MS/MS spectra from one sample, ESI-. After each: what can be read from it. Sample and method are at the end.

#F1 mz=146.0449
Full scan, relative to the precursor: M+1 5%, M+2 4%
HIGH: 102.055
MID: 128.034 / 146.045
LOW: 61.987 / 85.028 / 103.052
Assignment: Neutral losses: CO2 to 102.055. By mass alone: 128.034 C5H6NO3-, 102.055 C4H8NO2-, 85.028 C4H5O2-. Observed at 12.3 min. Energy setting: 35.

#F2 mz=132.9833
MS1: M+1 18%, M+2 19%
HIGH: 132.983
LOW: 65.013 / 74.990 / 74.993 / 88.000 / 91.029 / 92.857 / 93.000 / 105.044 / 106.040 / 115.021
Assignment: Unknown. Observed at 12.1 min. Energy setting: 35.

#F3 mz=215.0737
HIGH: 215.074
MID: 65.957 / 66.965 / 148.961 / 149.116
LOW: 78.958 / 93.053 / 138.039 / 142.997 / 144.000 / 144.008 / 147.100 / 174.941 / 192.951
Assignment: Unassigned. Observed at 12.4 min. Energy setting: 35.

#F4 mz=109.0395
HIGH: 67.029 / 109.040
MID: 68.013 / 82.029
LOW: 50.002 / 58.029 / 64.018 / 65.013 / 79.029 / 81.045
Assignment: Neutral losses: HCN to 82.029, C2H2O to 67.029. By mass alone: 82.029 C4H4NO-, 68.013 C3H2NO-, 67.029 C3H3N2-. Observed at 12.4 min. Energy setting: 35.

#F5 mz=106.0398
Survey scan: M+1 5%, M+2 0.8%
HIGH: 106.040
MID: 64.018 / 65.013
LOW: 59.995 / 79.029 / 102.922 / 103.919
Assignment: By mass alone: 79.029 C4H3N2-, 64.018 C4H2N-. Observed at 12.4 min. Energy setting: 35.

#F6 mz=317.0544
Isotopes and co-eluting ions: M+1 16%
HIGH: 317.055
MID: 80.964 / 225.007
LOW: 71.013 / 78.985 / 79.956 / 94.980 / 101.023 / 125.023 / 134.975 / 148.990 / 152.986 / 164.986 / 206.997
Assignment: By mass alone: 125.023 C6H5O3-, 101.023 C4H5O3-, 71.013 C3H3O2-. Observed at 12.4 min. Energy setting: 35.

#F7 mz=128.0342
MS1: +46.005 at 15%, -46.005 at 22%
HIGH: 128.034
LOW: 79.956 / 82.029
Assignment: Ion formula probably C5H6NO3-. Observed at 12.3 min. Energy setting: 35.

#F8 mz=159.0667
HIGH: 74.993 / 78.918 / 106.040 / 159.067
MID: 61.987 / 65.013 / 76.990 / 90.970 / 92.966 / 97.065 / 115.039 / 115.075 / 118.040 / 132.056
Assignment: Neutral losses: CO2 to 115.075. By mass alone: 118.040 C6H4N3-, 115.075 C6H11O2-, 115.039 C5H7O3-, 106.040 C5H4N3-, 97.065 C6H9O-. Observed at 12.3 min. Energy setting: 35.

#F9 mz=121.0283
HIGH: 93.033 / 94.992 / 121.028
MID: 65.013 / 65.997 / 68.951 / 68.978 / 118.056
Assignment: Neutral losses: CO to 93.033. By mass alone: 93.033 C6H5O-. Observed at 12.3 min. Energy setting: 35.

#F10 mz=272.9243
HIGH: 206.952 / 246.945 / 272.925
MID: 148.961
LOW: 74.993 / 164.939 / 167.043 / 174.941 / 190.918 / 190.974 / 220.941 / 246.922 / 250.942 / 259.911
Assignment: Likely inorganic or metal-containing ion. Confidence 0.80. Observed at 11.9 min. Energy setting: 35.

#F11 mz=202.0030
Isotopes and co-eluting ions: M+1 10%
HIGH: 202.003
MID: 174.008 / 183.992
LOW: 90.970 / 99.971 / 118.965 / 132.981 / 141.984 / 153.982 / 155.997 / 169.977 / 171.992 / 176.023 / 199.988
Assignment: Likely inorganic or metal-containing ion. This scan alone may not settle the call. Confidence 0.78. Observed at 12.5 min. Energy setting: 35.

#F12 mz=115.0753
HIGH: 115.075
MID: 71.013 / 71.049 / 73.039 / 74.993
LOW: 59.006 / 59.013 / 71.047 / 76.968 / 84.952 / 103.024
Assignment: By mass alone: 73.039 C2H5N2O-, 71.013 C3H3O2-, 59.013 C2H3O2-. The spectrum may be mixed. Observed at 12.2 min. Energy setting: 35.

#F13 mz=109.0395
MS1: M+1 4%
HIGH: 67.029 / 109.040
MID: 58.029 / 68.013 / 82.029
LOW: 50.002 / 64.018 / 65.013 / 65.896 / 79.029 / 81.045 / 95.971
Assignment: Neutral losses: HCN to 82.029, C2H2O to 67.029. By mass alone: 82.029 C4H4NO-, 68.013 C3H2NO-, 67.029 C3H3N2-. Observed at 12.0 min. Energy setting: 35.

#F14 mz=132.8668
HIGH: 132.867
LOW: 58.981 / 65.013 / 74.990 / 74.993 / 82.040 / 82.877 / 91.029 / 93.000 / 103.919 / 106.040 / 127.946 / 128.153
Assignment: Unassigned. The spectrum may be mixed. Observed at 12.2 min. Energy setting: 35.

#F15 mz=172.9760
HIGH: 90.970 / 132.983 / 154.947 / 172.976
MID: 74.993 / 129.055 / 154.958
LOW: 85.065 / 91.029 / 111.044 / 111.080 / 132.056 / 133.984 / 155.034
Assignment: Unassigned. The spectrum may be mixed. Observed at 12.1 min. Energy setting: 35.

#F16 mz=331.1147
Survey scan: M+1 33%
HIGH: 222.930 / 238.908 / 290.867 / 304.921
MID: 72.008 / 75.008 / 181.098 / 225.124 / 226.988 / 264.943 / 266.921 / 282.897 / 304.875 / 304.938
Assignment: By mass alone: 75.008 C2H3O3-, 72.008 C2H2NO2-. Observed at 12.0 min. Energy setting: 35.

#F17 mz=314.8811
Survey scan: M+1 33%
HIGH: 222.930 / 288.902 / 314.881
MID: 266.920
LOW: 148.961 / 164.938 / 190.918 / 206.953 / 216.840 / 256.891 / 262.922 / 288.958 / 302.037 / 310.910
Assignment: Likely inorganic or metal-containing ion. This scan alone may not settle the call. Confidence 0.78. Observed at 11.9 min. Energy setting: 35.

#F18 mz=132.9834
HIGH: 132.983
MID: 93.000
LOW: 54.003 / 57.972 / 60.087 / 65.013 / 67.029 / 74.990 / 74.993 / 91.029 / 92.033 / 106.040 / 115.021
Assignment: Unassigned. The spectrum may be mixed. Observed at 12.3 min. Energy setting: 35.

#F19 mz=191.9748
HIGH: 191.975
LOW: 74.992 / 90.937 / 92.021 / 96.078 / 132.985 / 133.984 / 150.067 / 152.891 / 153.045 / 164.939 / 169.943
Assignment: Likely inorganic or metal-containing ion. This scan alone may not settle the call. Confidence 0.78. Observed at 12.0 min. Energy setting: 35.

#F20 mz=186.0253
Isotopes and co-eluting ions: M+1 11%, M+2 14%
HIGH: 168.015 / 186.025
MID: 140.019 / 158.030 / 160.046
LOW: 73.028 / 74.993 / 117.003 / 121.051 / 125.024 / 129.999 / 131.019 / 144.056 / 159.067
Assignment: Neutral losses: CH2O2 to 140.019. Observed at 12.5 min. Energy setting: 35.

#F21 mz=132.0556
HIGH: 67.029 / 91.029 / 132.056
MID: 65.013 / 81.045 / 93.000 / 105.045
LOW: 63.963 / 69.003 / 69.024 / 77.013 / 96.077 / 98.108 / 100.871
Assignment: Neutral losses: HCN to 105.045. By mass alone: 105.045 C6H5N2-, 91.029 C5H3N2-. Observed at 12.4 min. Energy setting: 35.

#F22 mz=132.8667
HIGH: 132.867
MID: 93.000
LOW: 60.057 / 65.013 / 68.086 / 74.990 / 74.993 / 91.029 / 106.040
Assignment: Unknown. The spectrum may be mixed. Observed at 12.5 min. Energy setting: 35.

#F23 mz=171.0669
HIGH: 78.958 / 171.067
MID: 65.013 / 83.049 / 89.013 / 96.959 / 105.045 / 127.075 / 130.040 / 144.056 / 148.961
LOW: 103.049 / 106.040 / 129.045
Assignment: Ion formula probably C9H7N4-. The call may need more than this one scan. Confidence 0.66. Observed at 12.5 min. Energy setting: 35.
Peak assignments: m/z 171.067 C9H7N4- precursor; m/z 144.056 C8H6N3- loss of HCN; m/z 130.040 C7H4N3- loss of C2H3N; m/z 129.045 C8H5N2- loss of CH2N2; m/z 106.040 C5H4N3- loss of C4H3N; m/z 105.045 C6H5N2- loss of C3H2N2; m/z 65.013 C3HN2-
Structure candidates for C9H8N4 [M-H]-, most likely first: 2-(2-phenylhydrazinyl)propanedinitrile, N#CC(C#N)NNc1ccccc1, p=13%; CC(CC(C#N)C#N)C(C#N)C#N (in silico), p=4%; 2-ethylpropane-1,1,3,3-tetracarbonitrile, CCC(C(C#N)C#N)C(C#N)C#N, p=4%; something else, p=79%

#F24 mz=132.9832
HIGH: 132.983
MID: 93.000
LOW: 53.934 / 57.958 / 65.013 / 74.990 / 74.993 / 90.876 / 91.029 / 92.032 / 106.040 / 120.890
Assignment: Unassigned. The spectrum may be mixed. Observed at 12.5 min. Energy setting: 35.

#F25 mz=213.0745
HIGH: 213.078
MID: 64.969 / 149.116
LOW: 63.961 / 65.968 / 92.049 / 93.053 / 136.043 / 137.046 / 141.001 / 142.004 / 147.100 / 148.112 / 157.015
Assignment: By mass alone: 92.049 C6H6N-. The spectrum may be mixed. Observed at 12.2 min. Energy setting: 35.

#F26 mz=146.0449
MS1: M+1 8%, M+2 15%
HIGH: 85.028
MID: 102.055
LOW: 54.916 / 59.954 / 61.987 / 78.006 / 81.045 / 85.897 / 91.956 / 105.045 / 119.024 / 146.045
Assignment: C5H8NO4-; most likely C5H9NO4 as [M-H]-. No structure assigned. Confidence 0.88. Observed at 12.1 min. Energy setting: 35.
Peak assignments: m/z 146.045 C5H8NO4- precursor; m/z 102.055 C4H8NO2- loss of CO2; m/z 85.028 C4H5O2- loss of CH3NO2
Structure candidates for C5H9NO4 [M-H]-, most likely first: 3-Aminopentanedioic acid, NC(CC(=O)O)CC(=O)O, p=11%; threo-beta-Methylaspartic acid, CC(C(=O)O)C(N)C(=O)O, p=5%; something else, p=84%

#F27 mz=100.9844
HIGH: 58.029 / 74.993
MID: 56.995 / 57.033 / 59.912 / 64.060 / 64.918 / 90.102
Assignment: Neutral losses: CO2 to 56.995. Observed at 12.5 min. Energy setting: 35.

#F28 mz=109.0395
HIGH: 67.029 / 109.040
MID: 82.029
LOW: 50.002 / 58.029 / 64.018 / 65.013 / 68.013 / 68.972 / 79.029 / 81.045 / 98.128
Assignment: Neutral losses: HCN to 82.029, C2H2O to 67.029. By mass alone: 82.029 C4H4NO-, 68.013 C3H2NO-, 67.029 C3H3N2-. Observed at 12.2 min. Energy setting: 35.

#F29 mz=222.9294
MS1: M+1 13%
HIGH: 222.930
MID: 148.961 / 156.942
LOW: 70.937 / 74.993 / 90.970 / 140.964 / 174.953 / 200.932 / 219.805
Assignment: Likely inorganic or metal-containing ion. Confidence 0.80. Observed at 12.3 min. Energy setting: 35.

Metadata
Instrument: Q Exactive
Setting: Puget Sound seawater, 8 m depth, summer
Latitude and longitude as deposited: 48.15 N, 123.01 W
Dose: 90 nM
Treatment: 13C7,15N-labelled homarine
Material: marine particulate matter on filter
Time: 6 hours
Method: HILIC negative mode DDA
Project: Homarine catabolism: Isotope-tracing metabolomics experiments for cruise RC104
